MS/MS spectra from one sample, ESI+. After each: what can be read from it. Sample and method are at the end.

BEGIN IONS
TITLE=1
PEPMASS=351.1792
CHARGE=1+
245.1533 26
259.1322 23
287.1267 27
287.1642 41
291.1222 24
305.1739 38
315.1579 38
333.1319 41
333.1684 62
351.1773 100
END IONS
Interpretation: Mass differences fit H2O to 333.1684, 2 H2O to 315.1579, CH2O2 to 305.1739, CH2O2 + H2O to 287.1642. No formula scored well. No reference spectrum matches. It comes off at 14.5 min.

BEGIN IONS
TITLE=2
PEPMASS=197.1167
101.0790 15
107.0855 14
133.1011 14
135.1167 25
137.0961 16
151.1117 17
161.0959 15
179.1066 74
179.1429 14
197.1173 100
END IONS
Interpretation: [M+H]+ of C11H16O3; best candidate, uncertain: Loliolide, CC1(C)CC(O)CC2(C)OC(=O)C=C12. Class: Benzofurans. It comes off at 14.5 min.
Ranked candidates for C11H16O3 [M+H]+: Loliolide, CC1(C)CC(O)CC2(C)OC(=O)C=C12: 0.67 | not listed: 0.33
Peaks: 107.0855: C8H11+ loss of C3H6O3 | 133.1011: C10H13+ loss of CH2O2 + H2O | 135.1167: C10H15+ loss of CH2O3 | 137.0961: C9H13O+ loss of C2H4O2 | 151.1117: C10H15O+ loss of CH2O2 | 161.0959: C11H13O+ loss of 2 H2O | 179.1066: C11H15O2+ loss of H2O | 197.1173: precursor

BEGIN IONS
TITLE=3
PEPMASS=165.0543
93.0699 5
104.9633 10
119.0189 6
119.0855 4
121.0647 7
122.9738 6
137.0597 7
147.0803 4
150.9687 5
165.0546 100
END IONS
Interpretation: Best ion formula, uncertain: C9H9O3+. It comes off at 14.5 min.

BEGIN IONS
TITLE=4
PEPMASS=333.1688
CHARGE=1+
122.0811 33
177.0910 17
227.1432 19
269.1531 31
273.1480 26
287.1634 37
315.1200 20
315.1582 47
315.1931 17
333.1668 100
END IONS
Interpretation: Mass differences fit H2O to 315.1582, CH2O2 to 287.1634, C2H4O2 to 273.1480, CH2O2 + H2O to 269.1531. Fragments with one fitting formula: 122.0811 C4H12NO3+. No formula scored well. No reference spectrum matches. It comes off at 14.6 min.

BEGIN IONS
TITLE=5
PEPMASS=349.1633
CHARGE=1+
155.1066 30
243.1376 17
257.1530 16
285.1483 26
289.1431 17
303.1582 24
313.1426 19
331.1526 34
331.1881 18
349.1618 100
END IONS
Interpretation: Mass differences fit H2O to 331.1526, 2 H2O to 313.1426, CH2O2 to 303.1582, CH2O2 + H2O to 285.1483. Tentative formulas, best first: C19H25O6+ (score 0.87, explains 87%). If right, neutral C19H24O6, [M+H]+. Under C19H25O6+: main product ions: 331.1526 C19H23O5+, 313.1426 C19H21O4+, 303.1582 C18H23O4+, 289.1431 C17H21O4+, 285.1483 C18H21O3+, 257.1530 C17H21O2+, 243.1376 C16H19O2+, 155.1066 C9H15O2+. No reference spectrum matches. It comes off at 14.6 min.

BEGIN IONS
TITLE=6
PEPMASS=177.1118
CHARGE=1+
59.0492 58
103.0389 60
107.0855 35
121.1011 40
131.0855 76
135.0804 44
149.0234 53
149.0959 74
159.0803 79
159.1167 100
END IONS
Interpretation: Best ion formula, uncertain: C8H17O4+. It comes off at 14.6 min.

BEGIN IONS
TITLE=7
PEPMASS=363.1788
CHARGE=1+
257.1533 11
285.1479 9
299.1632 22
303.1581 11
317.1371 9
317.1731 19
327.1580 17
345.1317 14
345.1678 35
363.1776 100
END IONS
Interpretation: Mass differences fit H2O to 345.1678, 2 H2O to 327.1580, CH2O2 to 317.1731, CH2O2 + H2O to 299.1632. No formula scored well. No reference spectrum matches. It comes off at 14.7 min.

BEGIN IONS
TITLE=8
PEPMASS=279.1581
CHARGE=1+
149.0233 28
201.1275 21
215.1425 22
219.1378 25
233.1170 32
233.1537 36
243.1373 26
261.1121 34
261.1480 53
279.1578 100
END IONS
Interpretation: C16H23O4+; most likely C16H22O4 as [M+H]+. No structure assigned. It comes off at 14.8 min.
Peaks: 149.0233: C8H5O3+ | 201.1275: C14H17O+ loss of C2H6O3 | 215.1425: C15H19O+ loss of CH2O2 + H2O | 219.1378: C14H19O2+ loss of C2H4O2 | 233.1170: C14H17O3+ loss of C2H6O | 233.1537: C15H21O2+ loss of CH2O2 | 243.1373: C16H19O2+ loss of 2 H2O | 261.1480: C16H21O3+ loss of H2O | 279.1578: precursor

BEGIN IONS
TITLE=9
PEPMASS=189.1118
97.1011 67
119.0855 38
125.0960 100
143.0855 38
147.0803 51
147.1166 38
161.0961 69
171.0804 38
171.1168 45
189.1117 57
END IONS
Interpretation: Mass differences fit CH2O2 + H2O to 125.0960. Fragments with one fitting formula: 125.0960 C8H13O+, 97.1011 C7H13+. No formula scored well. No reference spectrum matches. It comes off at 14.8 min.

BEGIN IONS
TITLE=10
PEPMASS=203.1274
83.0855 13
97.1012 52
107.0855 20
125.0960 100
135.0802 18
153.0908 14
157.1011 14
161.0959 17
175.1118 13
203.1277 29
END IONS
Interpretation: Tentatively COC(=O)CCCCCCCC(=O)O or a related isomer (C10H18O4, [M+H]+). It comes off at 14.8 min.
Ranked candidates for C10H18O4 [M+H]+: COC(=O)CCCCCCCC(=O)O: 0.18 | Sebacic acid, O=C(O)CCCCCCCCC(=O)O: 0.09 | not listed: 0.73
Peaks: 83.0855: C6H11+ | 97.1012: C7H13+ | 107.0855: C8H11+ loss of C2H8O4 | 125.0960: C8H13O+ loss of C2H6O3 | 135.0802: C9H11O+ loss of CH8O3 | 153.0908: C9H13O2+ loss of CH6O2 | 203.1277: precursor

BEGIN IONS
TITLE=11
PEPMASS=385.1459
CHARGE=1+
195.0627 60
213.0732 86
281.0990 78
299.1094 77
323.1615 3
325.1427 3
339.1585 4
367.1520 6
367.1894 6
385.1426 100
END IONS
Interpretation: Tentative formulas, best first: C22H25O4S+ (score 0.17, explains 70%). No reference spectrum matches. It comes off at 14.8 min.

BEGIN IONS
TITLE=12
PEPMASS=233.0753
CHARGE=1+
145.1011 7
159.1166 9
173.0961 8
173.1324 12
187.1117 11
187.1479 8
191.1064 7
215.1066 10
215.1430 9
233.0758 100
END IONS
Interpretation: Fragments with one fitting formula: 145.1011 C11H13+. No formula scored well. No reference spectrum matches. It comes off at 14.9 min.

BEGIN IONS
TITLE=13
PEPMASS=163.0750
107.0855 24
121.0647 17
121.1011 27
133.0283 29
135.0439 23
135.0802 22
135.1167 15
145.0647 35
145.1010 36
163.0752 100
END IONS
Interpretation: The ion is C10H11O2+. It comes off at 15.0 min.
Peaks: 107.0855: C8H11+ loss of C2O2 | 121.0647: C8H9O+ loss of C2H2O | 133.0283: C8H5O2+ loss of C2H6 | 135.0439: C8H7O2+ loss of C2H4 | 135.0802: C9H11O+ loss of CO | 145.0647: C10H9O+ loss of H2O | 163.0752: precursor

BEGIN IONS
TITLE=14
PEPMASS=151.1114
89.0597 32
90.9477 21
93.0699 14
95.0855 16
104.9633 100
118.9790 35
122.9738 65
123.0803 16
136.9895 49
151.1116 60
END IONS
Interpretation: Best ion formula, uncertain: C10H15O+. Much of the strong signal is not assigned to this ion. It comes off at 15.0 min.

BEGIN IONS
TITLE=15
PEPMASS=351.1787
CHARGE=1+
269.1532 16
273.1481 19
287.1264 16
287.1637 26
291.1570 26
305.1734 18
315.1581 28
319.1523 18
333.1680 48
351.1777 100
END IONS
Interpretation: Mass differences fit H2O to 333.1680, 2 H2O to 315.1581, C2H4O2 to 291.1570, CH2O2 + H2O to 287.1637. Tentative formulas, best first: C14H28ClN4O4+ (score 0.09, explains 91%). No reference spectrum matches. It comes off at 15.0 min.

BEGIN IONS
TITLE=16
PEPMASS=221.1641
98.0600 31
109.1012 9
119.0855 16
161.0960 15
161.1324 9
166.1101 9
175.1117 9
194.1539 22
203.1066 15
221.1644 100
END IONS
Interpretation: Mass differences fit HCN to 194.1539. Fragments with one fitting formula: 161.1324 C12H17+, 119.0855 C9H11+, 109.1012 C8H13+, 98.0600 C5H8NO+. Tentative formulas, best first: C13H21N2O+ (score 0.25, explains 73%). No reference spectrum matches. It comes off at 15.1 min.

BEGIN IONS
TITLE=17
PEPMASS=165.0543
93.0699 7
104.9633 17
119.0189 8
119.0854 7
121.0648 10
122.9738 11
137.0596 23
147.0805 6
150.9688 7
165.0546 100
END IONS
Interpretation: Best ion formula, uncertain: C9H9O3+. It comes off at 15.2 min.

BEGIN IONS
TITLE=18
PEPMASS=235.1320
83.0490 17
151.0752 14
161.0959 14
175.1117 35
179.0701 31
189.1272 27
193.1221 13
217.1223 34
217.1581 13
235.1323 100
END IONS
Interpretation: Mass differences fit H2O to 217.1223, CH2O2 to 189.1272, C4H8 to 179.0701, C2H4O2 to 175.1117. Fragments with one fitting formula: 83.0490 C5H7O+. No formula scored well. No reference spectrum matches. It comes off at 15.3 min.

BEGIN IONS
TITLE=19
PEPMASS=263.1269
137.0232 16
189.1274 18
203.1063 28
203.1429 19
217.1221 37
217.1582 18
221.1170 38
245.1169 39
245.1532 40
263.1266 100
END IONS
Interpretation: The ion is C15H19O4+. It comes off at 15.3 min.
Peaks: 137.0232: C7H5O3+ | 189.1274: C13H17O+ loss of C2H2O3 | 203.1063: C13H15O2+ loss of C2H4O2 | 217.1221: C14H17O2+ loss of CH2O2 | 221.1170: C13H17O3+ loss of C2H2O | 245.1169: C15H17O3+ loss of H2O | 263.1266: precursor

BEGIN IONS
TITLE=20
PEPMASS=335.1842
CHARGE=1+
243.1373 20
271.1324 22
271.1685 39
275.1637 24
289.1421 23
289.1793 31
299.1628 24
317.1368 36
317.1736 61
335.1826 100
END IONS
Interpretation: Mass differences fit H2O to 317.1736, CH2O2 to 289.1793, C2H4O2 to 275.1637, CH2O2 + H2O to 271.1685. No formula scored well. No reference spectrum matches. It comes off at 15.5 min.

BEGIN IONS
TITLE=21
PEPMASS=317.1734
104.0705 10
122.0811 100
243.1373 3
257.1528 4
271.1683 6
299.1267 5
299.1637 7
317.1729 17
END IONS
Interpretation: Best ion formula, uncertain: C19H25O4+. A better scan would help confirm this. Much of the strong signal is not assigned to this ion. It comes off at 15.5 min.

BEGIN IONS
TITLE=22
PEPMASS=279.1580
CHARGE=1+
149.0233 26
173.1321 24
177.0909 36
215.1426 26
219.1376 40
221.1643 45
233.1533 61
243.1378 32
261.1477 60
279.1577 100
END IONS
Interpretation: C16H23O4+; most likely C16H22O4 as [M+H]+. No structure assigned. It comes off at 15.5 min.
Peaks: 149.0233: C8H5O3+ | 173.1321: C13H17+ | 177.0909: C11H13O2+ | 215.1426: C15H19O+ loss of CH2O2 + H2O | 219.1376: C14H19O2+ loss of C2H4O2 | 233.1533: C15H21O2+ loss of CH2O2 | 243.1378: C16H19O2+ loss of 2 H2O | 261.1477: C16H21O3+ loss of H2O | 279.1577: precursor

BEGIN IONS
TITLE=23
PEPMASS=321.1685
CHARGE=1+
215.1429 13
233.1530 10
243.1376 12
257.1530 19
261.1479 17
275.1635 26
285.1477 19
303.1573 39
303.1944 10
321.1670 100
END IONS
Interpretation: Mass differences fit H2O to 303.1573, 2 H2O to 285.1477, CH2O2 to 275.1635, CH2O2 + H2O to 257.1530. No formula scored well. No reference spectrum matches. It comes off at 15.5 min.

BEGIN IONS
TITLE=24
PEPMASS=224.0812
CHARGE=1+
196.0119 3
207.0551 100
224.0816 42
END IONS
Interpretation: Tentatively phenazine-1-carboxamide, NC(=O)c1cccc2nc3ccccc3nc12 or a related isomer (C13H9N3O, [M+H]+). It comes off at 15.6 min.
Ranked candidates for C13H9N3O [M+H]+: phenazine-1-carboxamide, NC(=O)c1cccc2nc3ccccc3nc12: 0.22 | not listed: 0.78
Peaks: 207.0551: C13H7N2O+ loss of NH3 | 224.0816: precursor

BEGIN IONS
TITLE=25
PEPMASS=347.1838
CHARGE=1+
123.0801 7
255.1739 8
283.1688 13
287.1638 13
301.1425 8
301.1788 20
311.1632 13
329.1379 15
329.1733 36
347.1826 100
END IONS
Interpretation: Mass differences fit H2O to 329.1733, CH2O2 to 301.1788, C2H4O2 to 287.1638, CH2O2 + H2O to 283.1688. No formula scored well. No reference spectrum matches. It comes off at 15.6 min.

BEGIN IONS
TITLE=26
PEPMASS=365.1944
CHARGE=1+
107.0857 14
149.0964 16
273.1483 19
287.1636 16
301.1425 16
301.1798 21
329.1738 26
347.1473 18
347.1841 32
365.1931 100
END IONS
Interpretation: Mass differences fit H2O to 347.1841, 2 H2O to 329.1738, CH2O2 + H2O to 301.1798. Tentative formulas, best first: C20H29O6+ (score 0.87, explains 95%). If right, neutral C20H28O6, [M+H]+. Under C20H29O6+: assigned ions: 347.1841 C20H27O5+, 329.1738 C20H25O4+, 301.1798 C19H25O3+, 301.1425 C18H21O4+, 287.1636 C18H23O3+, 273.1483 C17H21O3+, 149.0964 C10H13O+, 107.0857 C8H11+. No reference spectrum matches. It comes off at 15.7 min.

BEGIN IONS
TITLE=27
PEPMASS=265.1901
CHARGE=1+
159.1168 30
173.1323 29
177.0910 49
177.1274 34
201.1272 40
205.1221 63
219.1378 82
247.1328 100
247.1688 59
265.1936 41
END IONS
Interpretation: Fragments with one fitting formula: 173.1323 C13H17+, 159.1168 C12H15+. No formula scored well. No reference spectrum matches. It comes off at 15.8 min.

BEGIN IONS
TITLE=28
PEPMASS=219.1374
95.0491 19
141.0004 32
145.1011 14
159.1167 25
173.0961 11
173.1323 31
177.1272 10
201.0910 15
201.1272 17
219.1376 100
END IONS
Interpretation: The ion is C14H19O2+. It comes off at 15.8 min.
Peaks: 95.0491: C6H7O+ | 145.1011: C11H13+ loss of C3H6O2 | 159.1167: C12H15+ loss of C2H4O2 | 173.0961: C12H13O+ loss of C2H6O | 173.1323: C13H17+ loss of CH2O2 | 177.1272: C12H17O+ loss of C2H2O | 201.1272: C14H17O+ loss of H2O | 219.1376: precursor

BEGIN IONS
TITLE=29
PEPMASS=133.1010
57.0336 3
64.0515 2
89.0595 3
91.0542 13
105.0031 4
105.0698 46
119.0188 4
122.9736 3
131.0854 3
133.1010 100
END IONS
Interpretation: The ion is C10H13+. Class: Benzene and substituted derivatives. A better scan would help confirm this. It comes off at 15.9 min.
Peaks: 91.0542: C7H7+ loss of C3H6 | 105.0698: C8H9+ loss of C2H4 | 133.1010: precursor

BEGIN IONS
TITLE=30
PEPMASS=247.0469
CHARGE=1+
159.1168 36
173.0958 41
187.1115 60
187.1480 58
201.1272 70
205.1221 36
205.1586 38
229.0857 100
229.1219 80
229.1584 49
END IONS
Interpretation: No formula scored well. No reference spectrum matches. It comes off at 15.9 min.

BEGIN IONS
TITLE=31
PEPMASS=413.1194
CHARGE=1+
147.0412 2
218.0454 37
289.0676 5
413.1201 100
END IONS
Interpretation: Tentative formulas, best first: C17H21N2O10+ (score 0.40, explains 66%); C18H25N2O5S2+ (score 0.08, explains 69%). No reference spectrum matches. It comes off at 15.9 min.

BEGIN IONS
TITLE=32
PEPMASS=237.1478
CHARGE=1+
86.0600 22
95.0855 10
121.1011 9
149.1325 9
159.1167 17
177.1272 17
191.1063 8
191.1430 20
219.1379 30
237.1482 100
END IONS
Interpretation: C14H21O3+; most likely C14H20O3 as [M+H]+. No structure assigned. It comes off at 16.0 min.
Peaks: 95.0855: C7H11+ | 121.1011: C9H13+ | 149.1325: C11H17+ loss of C3H4O3 | 159.1167: C12H15+ loss of C2H6O3 | 177.1272: C12H17O+ loss of C2H4O2 | 191.1063: C12H15O2+ loss of C2H6O | 191.1430: C13H19O+ loss of CH2O2 | 219.1379: C14H19O2+ loss of H2O | 237.1482: precursor

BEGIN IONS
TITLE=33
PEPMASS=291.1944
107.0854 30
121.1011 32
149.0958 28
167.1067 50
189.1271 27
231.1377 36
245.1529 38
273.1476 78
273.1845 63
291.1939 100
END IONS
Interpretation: The ion is C18H27O3+. It comes off at 16.0 min.
Peaks: 107.0854: C8H11+ | 121.1011: C9H13+ | 149.0958: C10H13O+ | 167.1067: C10H15O2+ | 189.1271: C13H17O+ | 231.1377: C15H19O2+ loss of C3H8O | 245.1529: C16H21O2+ loss of C2H6O | 273.1845: C18H25O2+ loss of H2O | 291.1939: precursor

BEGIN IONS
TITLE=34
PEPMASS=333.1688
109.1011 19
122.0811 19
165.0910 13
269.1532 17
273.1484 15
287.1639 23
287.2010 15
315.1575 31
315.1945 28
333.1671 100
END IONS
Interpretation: Mass differences fit H2O to 315.1575, CH2O2 to 287.1639, C2H4O2 to 273.1484, CH2O2 + H2O to 269.1532. Fragments with one fitting formula: 122.0811 C4H12NO3+, 109.1011 C8H13+. No formula scored well. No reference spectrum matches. It comes off at 16.0 min.

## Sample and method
Mass spectrometer: Q Exactive HF
Study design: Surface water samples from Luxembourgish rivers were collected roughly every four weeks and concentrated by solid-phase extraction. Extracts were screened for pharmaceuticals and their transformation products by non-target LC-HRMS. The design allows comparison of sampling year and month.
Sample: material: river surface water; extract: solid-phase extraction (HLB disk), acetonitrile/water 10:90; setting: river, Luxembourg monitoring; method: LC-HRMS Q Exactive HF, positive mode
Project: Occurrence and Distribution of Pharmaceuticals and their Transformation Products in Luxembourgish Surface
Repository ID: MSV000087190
